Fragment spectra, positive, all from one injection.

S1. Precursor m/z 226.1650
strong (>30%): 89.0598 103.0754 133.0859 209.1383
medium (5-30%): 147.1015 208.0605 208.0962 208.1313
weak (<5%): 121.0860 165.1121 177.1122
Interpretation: [M+NH4]+ of C9H20O5, probably COCCOCCOCCOCCO. Likely class: Organooxygen compounds. (p = 0.71). Retention time: 169 s.
Peak formulas, by exact mass: 209.1383: C9H21O5+ loss of NH3; 177.1122: C8H17O4+ loss of CH7NO; 165.1121: C7H17O4+ loss of C2H7NO; 147.1015: C7H15O3+ (piece *CCOCCOCCOC); 133.0859: C6H13O3+ loss of C3H11NO2; 121.0860: C5H13O3+ loss of C4H11NO2; 103.0754: C5H11O2+ (piece *CCOCCOC); 89.0598: C4H9O2+ loss of C5H15NO3
Ranked candidates for C9H20O5 [M+NH4]+: 0.71 COCCOCCOCCOCCO; 0.29 none of these

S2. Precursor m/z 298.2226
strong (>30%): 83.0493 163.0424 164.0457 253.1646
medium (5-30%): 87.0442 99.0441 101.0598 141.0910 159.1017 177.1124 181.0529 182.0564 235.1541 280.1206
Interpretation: Ion C13H32NO6+, likely [M+NH4]+ of C13H28O6; structure open. This scan alone may not settle the call. (p = 0.77). Retention time: 173 s.
Peak formulas, by exact mass: 253.1646: C11H25O6+ loss of C2H7N; 235.1541: C11H23O5+ loss of C2H9NO; 159.1017: C8H15O3+ loss of C5H17NO3; 141.0910: C8H13O2+ loss of C5H19NO4; 101.0598: C5H9O2+ loss of C8H23NO4; 99.0441: C5H7O2+ loss of C8H25NO4; 87.0442: C4H7O2+; 83.0493: C5H7O+

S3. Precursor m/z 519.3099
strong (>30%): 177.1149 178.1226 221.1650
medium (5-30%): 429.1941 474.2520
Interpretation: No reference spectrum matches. Ranked ion formulas (unconfirmed): C25H47N2O7S+, score 0.15. Losses from the precursor: C2H7N to 474.2520. Retention time: 174 s.

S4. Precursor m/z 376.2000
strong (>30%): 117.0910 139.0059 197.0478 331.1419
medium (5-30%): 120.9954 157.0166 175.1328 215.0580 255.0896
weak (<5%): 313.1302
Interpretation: Ion C14H34NO8S+, likely [M+NH4]+ of C14H30O8S; structure open. (p = 0.77). Retention time: 177 s.
Peak formulas, by exact mass: 331.1419: C12H27O8S+ loss of C2H7N; 215.0580: C6H15O6S+ loss of C8H19NO2; 197.0478: C6H13O5S+ loss of C8H21NO3; 175.1328: C9H19O3+; 157.0166: C3H9O5S+; 139.0059: C3H7O4S+; 120.9954: C3H5O3S+; 117.0910: C6H13O2+

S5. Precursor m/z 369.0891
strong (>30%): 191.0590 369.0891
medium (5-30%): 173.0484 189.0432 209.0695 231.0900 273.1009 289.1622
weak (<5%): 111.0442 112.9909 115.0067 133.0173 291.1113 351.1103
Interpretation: Reads as metal adduct ion. (p = 0.53). Retention time: 178 s.

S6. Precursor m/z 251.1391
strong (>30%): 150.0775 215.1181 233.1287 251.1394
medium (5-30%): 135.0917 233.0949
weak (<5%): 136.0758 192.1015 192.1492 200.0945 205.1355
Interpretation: Ion C13H19N2O3+, likely [M+H]+ of C13H18N2O3; structure open. (p = 0.72). Retention time: 181 s.
Peak formulas, by exact mass: 251.1394: C13H19N2O3+ precursor; 233.1287: C13H17N2O2+ loss of H2O; 215.1181: C13H15N2O+ loss of 2 H2O; 192.1015: C11H14NO2+ loss of C2H5NO; 136.0758: C8H10NO+ loss of C5H9NO2; 135.0917: C8H11N2+ loss of C5H8O3

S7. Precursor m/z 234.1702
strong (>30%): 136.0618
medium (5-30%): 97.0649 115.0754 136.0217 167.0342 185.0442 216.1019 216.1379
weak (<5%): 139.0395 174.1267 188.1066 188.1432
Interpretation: Ion formula probably C11H24NO4+. Another ion of the same compound would help confirm this. Retention time: 182 s.

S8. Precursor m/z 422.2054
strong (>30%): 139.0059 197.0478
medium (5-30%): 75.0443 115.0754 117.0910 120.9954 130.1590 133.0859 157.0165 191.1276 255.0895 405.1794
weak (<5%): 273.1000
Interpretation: Ion C15H36NO10S+, likely [M+NH4]+ of C15H32O10S; structure open. (p = 0.71). Retention time: 186 s.
Peak formulas, by exact mass: 405.1794: C15H33O10S+ loss of NH3; 273.1000: C9H21O7S+ loss of C6H15NO3; 197.0478: C6H13O5S+; 191.1276: C9H19O4+; 157.0165: C3H9O5S+; 139.0059: C3H7O4S+; 133.0859: C6H13O3+; 120.9954: C3H5O3S+; 117.0910: C6H13O2+; 115.0754: C6H11O2+; 75.0443: C3H7O2+

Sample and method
Source given for the study: environmental samples
MS platform: Q Exactive
Preparation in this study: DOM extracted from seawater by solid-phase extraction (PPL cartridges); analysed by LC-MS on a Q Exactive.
Setting: coral reef
Extract: solid-phase extraction (PPL)
Material: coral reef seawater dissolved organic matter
Method: Q Exactive LC-MS
Title: DOM - Curacao Coral Reef
Keywords: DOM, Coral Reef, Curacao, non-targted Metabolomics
